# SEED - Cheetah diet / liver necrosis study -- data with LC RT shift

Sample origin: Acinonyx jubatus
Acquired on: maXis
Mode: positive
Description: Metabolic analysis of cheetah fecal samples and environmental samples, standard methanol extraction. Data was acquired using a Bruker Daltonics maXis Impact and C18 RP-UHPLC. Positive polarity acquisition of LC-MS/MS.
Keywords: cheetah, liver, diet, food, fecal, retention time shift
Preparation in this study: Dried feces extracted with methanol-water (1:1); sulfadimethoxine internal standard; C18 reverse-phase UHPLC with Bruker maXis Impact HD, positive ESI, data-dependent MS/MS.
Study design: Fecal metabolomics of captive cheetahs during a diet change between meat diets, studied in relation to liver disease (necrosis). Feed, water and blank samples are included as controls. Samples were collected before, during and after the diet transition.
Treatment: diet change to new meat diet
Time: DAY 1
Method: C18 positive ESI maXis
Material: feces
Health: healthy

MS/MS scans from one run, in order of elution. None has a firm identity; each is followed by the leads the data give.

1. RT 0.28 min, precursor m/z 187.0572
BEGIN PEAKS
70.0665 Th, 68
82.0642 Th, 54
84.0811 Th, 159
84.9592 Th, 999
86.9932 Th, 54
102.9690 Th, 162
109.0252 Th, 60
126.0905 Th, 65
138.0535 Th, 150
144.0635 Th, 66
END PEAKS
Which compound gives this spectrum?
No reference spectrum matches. No confident formula. By mass alone: 82.0642 C5H8N+.

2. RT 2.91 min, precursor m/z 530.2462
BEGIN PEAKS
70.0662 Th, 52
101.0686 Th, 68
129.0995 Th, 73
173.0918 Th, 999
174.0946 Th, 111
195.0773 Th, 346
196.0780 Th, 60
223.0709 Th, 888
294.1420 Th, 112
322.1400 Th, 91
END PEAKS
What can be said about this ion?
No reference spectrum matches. No confident formula. By mass alone: 173.0918 C7H13N2O3+.

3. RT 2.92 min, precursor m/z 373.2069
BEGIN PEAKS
70.0660 Th, 205
72.0786 Th, 98
86.0970 Th, 105 [C5H12N+]
129.1024 Th, 116 [C6H13N2O+]
157.0982 Th, 110
159.1118 Th, 113 [C7H15N2O2+]
173.0902 Th, 174
185.0949 Th, 136 [C13H13O+]
187.1071 Th, 999 [C8H15N2O3+]
188.1082 Th, 151
END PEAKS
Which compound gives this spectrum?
Best ion formula, uncertain: C16H29N4O6+. This scan alone may not settle the call. (p = 0.89)

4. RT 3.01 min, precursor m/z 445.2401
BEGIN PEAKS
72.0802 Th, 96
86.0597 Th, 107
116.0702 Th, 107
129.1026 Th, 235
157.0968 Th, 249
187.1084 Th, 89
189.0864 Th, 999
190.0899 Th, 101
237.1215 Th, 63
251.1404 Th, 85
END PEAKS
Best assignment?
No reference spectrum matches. No confident formula. By mass alone: 157.0968 C7H13N2O2+, 129.1026 C6H13N2O+, 116.0702 C5H10NO2+, 86.0597 C4H8NO+, 72.0802 C4H10N+.

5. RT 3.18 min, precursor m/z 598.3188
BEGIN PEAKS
155.0807 Th, 579 [C7H11N2O2+]
189.0857 Th, 310 [C7H13N2O4+]
226.1543 Th, 235 [C11H20N3O2+]
254.1499 Th, 380 [C12H20N3O3+]
283.1761 Th, 214 [C13H23N4O3+]
311.1705 Th, 999
382.2440 Th, 577
410.2391 Th, 546
411.2427 Th, 185
598.3170 Th, 293 [C26H44N7O9+ precursor]
END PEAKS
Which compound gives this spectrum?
Best ion formula, uncertain: C26H44N7O9+. Another ion of the same compound would help confirm this. (p = 0.59)

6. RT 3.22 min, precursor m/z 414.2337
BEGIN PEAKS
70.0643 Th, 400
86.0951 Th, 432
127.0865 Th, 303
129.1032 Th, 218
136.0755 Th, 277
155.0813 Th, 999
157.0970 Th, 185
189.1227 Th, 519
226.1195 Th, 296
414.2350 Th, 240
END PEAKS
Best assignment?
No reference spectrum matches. No confident formula. By mass alone: 157.0970 C7H13N2O2+, 155.0813 C7H11N2O2+, 136.0755 C8H10NO+, 127.0865 C6H11N2O+, 70.0643 C4H8N+. Often a marker: 136.0755 (tyrosine immonium), 70.0643 (proline immonium); isomers are possible.

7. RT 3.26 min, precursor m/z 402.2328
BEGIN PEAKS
72.0805 Th, 447 [C4H10N+]
129.1022 Th, 540 [C6H13N2O+]
130.0650 Th, 513 [C9H8N+]
147.1123 Th, 519 [C6H15N2O2+]
157.0962 Th, 719 [C7H13N2O2+]
159.0907 Th, 800 [C10H11N2+]
185.0921 Th, 379 [C8H13N2O3+]
234.1444 Th, 830 [C9H20N3O4+]
260.1367 Th, 305
331.1960 Th, 999 [C14H27N4O5+ (loss of C3H5NO)]
END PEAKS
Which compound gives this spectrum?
Best ion formula, uncertain: C17H32N5O6+. This scan alone may not settle the call. (p = 0.66)

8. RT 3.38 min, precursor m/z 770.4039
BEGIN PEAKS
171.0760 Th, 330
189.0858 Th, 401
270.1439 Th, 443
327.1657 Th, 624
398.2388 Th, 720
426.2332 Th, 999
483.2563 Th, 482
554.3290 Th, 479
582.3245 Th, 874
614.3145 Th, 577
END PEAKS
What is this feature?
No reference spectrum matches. No confident formula. By mass alone: 171.0760 C7H11N2O3+.

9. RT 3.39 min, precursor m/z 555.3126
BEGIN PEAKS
116.0703 Th, 187 [C5H10NO2+]
129.1022 Th, 234 [C6H13N2O+]
171.0766 Th, 370 [C7H11N2O3+]
173.0908 Th, 346 [C7H13N2O3+]
213.0870 Th, 429
270.1427 Th, 176
326.1709 Th, 187 [C15H24N3O5+]
327.1669 Th, 204
401.2029 Th, 999 [C17H29N4O7+]
442.2277 Th, 196 [C19H32N5O7+]
END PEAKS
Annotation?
Best ion formula, uncertain: C25H43N6O8+. Another ion of the same compound would help confirm this. (p = 0.78)

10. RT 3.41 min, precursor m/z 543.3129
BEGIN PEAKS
70.0650 Th, 65 [C4H8N+]
86.0963 Th, 103 [C5H12N+]
143.1163 Th, 165
157.0966 Th, 188 [C7H13N2O2+]
200.1370 Th, 103
214.1181 Th, 289 [C9H16N3O3+]
217.1180 Th, 999
218.1182 Th, 105
228.1345 Th, 73 [C10H18N3O3+]
299.2073 Th, 188 [C14H27N4O3+]
END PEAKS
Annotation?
Ion C24H43N6O8+, likely [M+H]+ of C24H42N6O8; structure open. (p = 0.72)

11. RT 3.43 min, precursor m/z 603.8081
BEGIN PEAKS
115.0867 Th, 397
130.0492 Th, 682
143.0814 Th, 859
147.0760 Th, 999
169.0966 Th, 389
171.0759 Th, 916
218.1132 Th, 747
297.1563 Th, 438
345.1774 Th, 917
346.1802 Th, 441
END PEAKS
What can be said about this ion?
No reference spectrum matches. No confident formula. By mass alone: 171.0759 C7H11N2O3+, 147.0760 C5H11N2O3+, 143.0814 C6H11N2O2+, 130.0492 C5H8NO3+, 115.0867 C5H11N2O+.

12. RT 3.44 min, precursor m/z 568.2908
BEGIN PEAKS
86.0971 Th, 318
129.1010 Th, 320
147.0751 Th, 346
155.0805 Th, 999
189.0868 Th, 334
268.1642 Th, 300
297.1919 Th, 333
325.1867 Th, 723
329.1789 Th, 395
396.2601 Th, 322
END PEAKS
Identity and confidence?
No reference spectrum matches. No confident formula.

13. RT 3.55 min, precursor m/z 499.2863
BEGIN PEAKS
116.0705 Th, 501 [C5H10NO2+]
129.1023 Th, 529 [C6H13N2O+]
155.0812 Th, 439 [C7H11N2O2+]
169.0986 Th, 288
197.0811 Th, 401
197.1654 Th, 552
225.1586 Th, 281 [C12H21N2O2+]
343.1974 Th, 999 [C15H27N4O5+]
344.1997 Th, 310
356.2318 Th, 308 [C21H30N3O2+]
END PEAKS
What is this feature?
Ion C22H39N6O7+, likely [M+H]+ of C22H38N6O7; structure open. Class: Polypeptides. This scan alone may not settle the call. (p = 0.86)

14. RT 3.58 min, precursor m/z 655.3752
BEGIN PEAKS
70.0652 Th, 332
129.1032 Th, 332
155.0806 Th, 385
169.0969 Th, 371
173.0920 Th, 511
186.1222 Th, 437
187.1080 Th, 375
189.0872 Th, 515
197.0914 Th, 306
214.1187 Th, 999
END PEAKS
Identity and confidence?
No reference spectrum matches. No confident formula. By mass alone: 169.0969 C8H13N2O2+, 70.0652 C4H8N+. Often a marker: 70.0652 (proline immonium); isomers are possible.

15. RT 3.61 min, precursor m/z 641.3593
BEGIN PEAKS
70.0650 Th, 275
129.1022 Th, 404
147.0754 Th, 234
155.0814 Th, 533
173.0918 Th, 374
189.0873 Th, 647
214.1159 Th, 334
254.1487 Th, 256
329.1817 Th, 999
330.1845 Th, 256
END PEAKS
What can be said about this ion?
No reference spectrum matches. No confident formula. By mass alone: 173.0918 C7H13N2O3+, 155.0814 C7H11N2O2+, 147.0754 C5H11N2O3+, 129.1022 C6H13N2O+, 70.0650 C4H8N+. Often a marker: 70.0650 (proline immonium); isomers are possible.

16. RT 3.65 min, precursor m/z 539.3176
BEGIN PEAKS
86.0964 Th, 116 [C5H12N+]
155.0809 Th, 303 [C7H11N2O2+]
212.1023 Th, 999 [C9H14N3O3+]
213.1076 Th, 131
283.1768 Th, 911
284.1779 Th, 170
311.1707 Th, 796 [C14H23N4O4+]
312.1736 Th, 134
396.2595 Th, 222 [C19H34N5O4+]
424.2552 Th, 297 [C20H34N5O5+]
END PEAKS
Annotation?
Best ion formula, uncertain: C25H43N6O7+. (p = 0.69)

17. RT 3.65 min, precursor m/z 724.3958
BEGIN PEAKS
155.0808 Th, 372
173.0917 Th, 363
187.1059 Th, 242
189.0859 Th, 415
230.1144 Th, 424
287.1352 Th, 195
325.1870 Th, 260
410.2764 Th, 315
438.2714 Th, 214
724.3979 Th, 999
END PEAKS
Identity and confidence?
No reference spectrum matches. Formula candidates: C43H54N3O7+, score 0.10. By mass alone: 173.0917 C7H13N2O3+.

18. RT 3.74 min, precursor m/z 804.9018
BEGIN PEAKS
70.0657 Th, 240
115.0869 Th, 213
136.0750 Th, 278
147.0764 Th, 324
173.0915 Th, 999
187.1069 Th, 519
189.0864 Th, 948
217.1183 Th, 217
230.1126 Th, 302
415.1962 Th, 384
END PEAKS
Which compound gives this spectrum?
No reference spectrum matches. No confident formula. By mass alone: 173.0915 C7H13N2O3+, 115.0869 C5H11N2O+, 70.0657 C4H8N+. Often a marker: 70.0657 (proline immonium); isomers are possible.

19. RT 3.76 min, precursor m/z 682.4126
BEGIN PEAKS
155.0807 Th, 527 [C7H11N2O2+]
173.0909 Th, 229 [C7H13N2O3+]
187.1072 Th, 233 [C8H15N2O3+]
189.0867 Th, 387 [C7H13N2O4+]
217.1174 Th, 999 [C9H17N2O4+]
218.1187 Th, 135
226.1545 Th, 282 [C11H20N3O2+]
254.1484 Th, 695 [C12H20N3O3+]
466.3008 Th, 269
470.2580 Th, 448
END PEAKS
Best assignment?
Best ion formula, uncertain: C32H56N7O9+. (p = 0.58)

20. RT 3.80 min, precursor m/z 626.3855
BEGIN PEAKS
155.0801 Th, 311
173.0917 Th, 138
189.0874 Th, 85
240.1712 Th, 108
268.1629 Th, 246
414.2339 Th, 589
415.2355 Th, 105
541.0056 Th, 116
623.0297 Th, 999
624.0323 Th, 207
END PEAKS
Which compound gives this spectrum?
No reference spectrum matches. No confident formula. By mass alone: 173.0917 C7H13N2O3+.

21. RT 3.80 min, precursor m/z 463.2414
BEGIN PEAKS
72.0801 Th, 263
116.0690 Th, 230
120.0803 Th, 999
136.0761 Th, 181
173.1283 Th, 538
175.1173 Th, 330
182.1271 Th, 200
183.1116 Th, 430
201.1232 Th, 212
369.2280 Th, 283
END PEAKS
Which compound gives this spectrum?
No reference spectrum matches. No confident formula. By mass alone: 136.0761 C8H10NO+, 120.0803 C8H10N+, 72.0801 C4H10N+. Often a marker: 136.0761 (tyrosine immonium), 120.0803 (phenylalanine immonium); isomers are possible.

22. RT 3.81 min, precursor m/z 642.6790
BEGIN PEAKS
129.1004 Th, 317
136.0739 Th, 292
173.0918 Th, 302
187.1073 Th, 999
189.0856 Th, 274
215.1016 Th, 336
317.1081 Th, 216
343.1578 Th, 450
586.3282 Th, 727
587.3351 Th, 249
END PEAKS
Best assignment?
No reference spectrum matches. No confident formula. By mass alone: 173.0918 C7H13N2O3+.

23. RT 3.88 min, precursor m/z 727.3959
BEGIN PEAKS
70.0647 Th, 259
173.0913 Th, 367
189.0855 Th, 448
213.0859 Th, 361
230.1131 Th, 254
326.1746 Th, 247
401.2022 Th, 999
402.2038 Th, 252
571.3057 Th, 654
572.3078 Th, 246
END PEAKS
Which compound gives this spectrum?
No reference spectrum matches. No confident formula. By mass alone: 173.0913 C7H13N2O3+, 70.0647 C4H8N+. Often a marker: 70.0647 (proline immonium); isomers are possible.

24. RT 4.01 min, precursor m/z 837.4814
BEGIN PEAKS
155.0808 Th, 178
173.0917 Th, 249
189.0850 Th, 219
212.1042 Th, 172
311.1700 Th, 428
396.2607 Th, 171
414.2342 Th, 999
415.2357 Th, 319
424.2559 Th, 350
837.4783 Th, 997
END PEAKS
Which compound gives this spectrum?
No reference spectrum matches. No confident formula. By mass alone: 173.0917 C7H13N2O3+.

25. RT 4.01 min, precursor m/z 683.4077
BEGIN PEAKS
86.0965 Th, 109 [C5H12N+]
155.0811 Th, 280 [C7H11N2O2+]
173.0947 Th, 79 [C12H13O+]
240.1711 Th, 160
268.1651 Th, 245 [C13H22N3O3+]
325.1863 Th, 153
414.2333 Th, 999 [C18H32N5O6+]
415.2382 Th, 291
527.3214 Th, 75
537.3375 Th, 91 [C26H45N6O6+]
END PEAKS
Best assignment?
Ion C31H55N8O9+, likely [M+H]+ of C31H54N8O9; structure open. (p = 0.85)

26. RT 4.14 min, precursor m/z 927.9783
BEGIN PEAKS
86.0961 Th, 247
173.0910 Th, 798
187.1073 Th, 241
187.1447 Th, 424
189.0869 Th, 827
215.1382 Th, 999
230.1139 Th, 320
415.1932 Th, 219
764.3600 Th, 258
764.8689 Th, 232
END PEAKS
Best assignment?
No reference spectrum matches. No confident formula. By mass alone: 173.0910 C7H13N2O3+, 86.0961 C5H12N+. Often a marker: 86.0961 (leucine or isoleucine immonium); isomers are possible.

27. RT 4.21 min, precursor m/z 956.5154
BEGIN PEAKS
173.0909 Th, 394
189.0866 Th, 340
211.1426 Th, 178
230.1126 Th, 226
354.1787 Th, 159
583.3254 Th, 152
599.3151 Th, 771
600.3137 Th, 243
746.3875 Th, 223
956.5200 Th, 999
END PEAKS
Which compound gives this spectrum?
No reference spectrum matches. No confident formula. By mass alone: 173.0909 C7H13N2O3+.

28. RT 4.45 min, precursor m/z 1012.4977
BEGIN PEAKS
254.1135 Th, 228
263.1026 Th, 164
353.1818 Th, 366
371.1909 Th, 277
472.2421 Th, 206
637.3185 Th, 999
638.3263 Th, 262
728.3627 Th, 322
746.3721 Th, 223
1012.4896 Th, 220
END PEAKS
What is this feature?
Ion C48H70N9O15+, likely [M+H]+ of C48H69N9O15; structure open. (p = 0.80)

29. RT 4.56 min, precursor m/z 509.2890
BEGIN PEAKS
85.0287 Th, 300 [C4H5O2+]
126.0228 Th, 381
144.1022 Th, 208 [C7H14NO2+]
177.1629 Th, 154 [C13H21+]
259.1913 Th, 271 [C17H25NO+•]
330.1760 Th, 200 [C15H26N2O6+•]
383.2904 Th, 169 [C21H39N2O4+]
384.2753 Th, 999 [C21H38NO5+]
385.2778 Th, 317
509.2901 Th, 938 [C23H45N2O8S+ precursor]
END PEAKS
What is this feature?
Ion C23H45N2O8S+, likely [M+H]+ of C23H44N2O8S; structure open. (p = 0.89).
Possible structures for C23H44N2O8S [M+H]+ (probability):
C[N+](C)(C)CC(CC(=O)[O-])OC(=O)CCCCCCCCCCCCC(=O)NCCS(=O)(=O)O (in silico): 23%
something else: 77%

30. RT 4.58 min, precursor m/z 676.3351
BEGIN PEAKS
208.0652 Th, 116
253.1566 Th, 118
335.2361 Th, 765 [C24H31O+]
336.2399 Th, 273
353.2481 Th, 198
460.2520 Th, 719 [C22H38NO9+]
461.2551 Th, 188
478.2632 Th, 999
479.2670 Th, 312
496.2728 Th, 126
END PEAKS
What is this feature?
Ion C32H54NO12S+, likely [M+H]+ of C32H53NO12S; structure open. (p = 0.83)

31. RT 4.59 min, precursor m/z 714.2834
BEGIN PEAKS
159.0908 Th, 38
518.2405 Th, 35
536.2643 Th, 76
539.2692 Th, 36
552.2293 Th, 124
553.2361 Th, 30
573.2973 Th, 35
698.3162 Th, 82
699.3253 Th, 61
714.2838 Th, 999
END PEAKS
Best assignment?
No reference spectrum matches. No confident formula. Precursor loses C6H10O5 to 552.2293. By mass alone: 159.0908 C10H11N2+. Often a marker: 159.0908 (tryptophan immonium); isomers are possible.

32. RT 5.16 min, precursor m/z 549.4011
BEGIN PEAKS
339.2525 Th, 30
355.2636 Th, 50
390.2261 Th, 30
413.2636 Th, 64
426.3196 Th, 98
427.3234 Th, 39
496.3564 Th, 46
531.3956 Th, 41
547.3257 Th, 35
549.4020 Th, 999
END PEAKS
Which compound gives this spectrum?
Best ion formula, uncertain: C30H53N4O5+.

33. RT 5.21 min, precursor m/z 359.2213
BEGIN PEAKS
97.0642 Th, 230 [C6H9O+]
109.0642 Th, 648 [C7H9O+]
121.0645 Th, 240 [C8H9O+]
159.1147 Th, 245
171.1162 Th, 257 [C13H15+]
267.1730 Th, 277 [C19H23O+ (loss of C3H8O3)]
277.1931 Th, 246 [C21H25+ (loss of CH6O4)]
295.2054 Th, 644 [C21H27O+ (loss of CH2O2 + H2O)]
313.2176 Th, 999
359.2185 Th, 233 [C22H31O4+ precursor]
END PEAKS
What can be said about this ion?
Ion C22H31O4+, likely [M+H]+ of C22H30O4; structure open. Class: Steroids and steroid derivatives. (p = 0.95).
Possible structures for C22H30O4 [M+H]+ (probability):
CC(=O)C1(OC=O)CCC2C3CCC4=CC(=O)CCC4(C)C3CCC21C: 4%
CC1CC2C3CCC4=CC(=O)CCC4(C)C3CCC2(C)C1C(=O)C(=O)O: 4%
3-hydroxy-9-oxo-9,10-seco-23,24-bisnor-1,3,5-cholatrienoate, Cc1ccc(O)cc1CCC1C(=O)CCC2(C)C(C(C)C(=O)O)CCC12: 3%
CC(C(=O)O)C1CCC2C3CCC4=CC(=O)CCC4(C)C3CC(=O)C12C (in silico): 3%
something else: 86%

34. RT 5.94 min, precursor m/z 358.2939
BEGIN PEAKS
121.1015 Th, 860 [C9H13+]
133.1002 Th, 944 [C10H13+]
135.1158 Th, 704 [C10H15+]
147.1161 Th, 999 [C11H15+]
149.1320 Th, 768 [C11H17+]
159.1168 Th, 677 [C12H15+]
161.1320 Th, 832 [C12H17+]
201.1633 Th, 853
215.1791 Th, 805
261.1843 Th, 848
END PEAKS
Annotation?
Best ion formula, uncertain: C20H40NO4+. This scan alone may not settle the call. (p = 0.65)

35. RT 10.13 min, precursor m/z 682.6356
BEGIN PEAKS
264.2681 Th, 579 [C18H34N+]
265.2519 Th, 134 [C18H33O+]
282.2796 Th, 999 [C18H36NO+]
283.2823 Th, 162
300.2896 Th, 465 [C18H38NO2+]
646.6115 Th, 143 [C42H80NO3+ (loss of 2 H2O)]
664.6227 Th, 748 [C42H82NO4+ (loss of H2O)]
664.6802 Th, 100
665.6266 Th, 280
682.6328 Th, 109 [C42H84NO5+ precursor]
END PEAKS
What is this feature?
Tentatively the lipid Cer 42:1;O4 (C42H83NO5, [M+H]+). (p = 0.51)

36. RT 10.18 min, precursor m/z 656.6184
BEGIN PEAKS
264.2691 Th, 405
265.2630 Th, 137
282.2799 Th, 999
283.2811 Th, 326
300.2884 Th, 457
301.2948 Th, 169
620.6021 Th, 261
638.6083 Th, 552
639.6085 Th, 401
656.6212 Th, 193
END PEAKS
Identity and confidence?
The ion is C40H82NO5+. This scan alone may not settle the call.
